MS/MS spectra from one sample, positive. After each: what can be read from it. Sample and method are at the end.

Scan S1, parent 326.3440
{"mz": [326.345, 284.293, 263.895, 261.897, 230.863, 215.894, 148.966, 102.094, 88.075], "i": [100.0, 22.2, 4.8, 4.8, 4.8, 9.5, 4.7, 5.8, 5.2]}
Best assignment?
Ion formula probably C21H44NO+. RT = 546 s

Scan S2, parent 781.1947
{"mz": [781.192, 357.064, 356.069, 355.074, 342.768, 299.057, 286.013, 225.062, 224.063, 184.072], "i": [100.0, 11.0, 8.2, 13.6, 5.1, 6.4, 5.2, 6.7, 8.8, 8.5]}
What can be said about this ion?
Likely siloxane background ion. This scan alone may not settle the call. Confidence 0.88. RT = 603 s

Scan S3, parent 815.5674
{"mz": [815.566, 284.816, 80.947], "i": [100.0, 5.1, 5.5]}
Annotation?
Ion formula probably C44H81NO10P+. What was isolated is the M+1 isotope of that ion. RT = 588 s

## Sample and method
Acquired on: maXis
This injection: run type: blank; method: C18 RP-UHPLC, positive, Bruker maXis Impact
Dataset: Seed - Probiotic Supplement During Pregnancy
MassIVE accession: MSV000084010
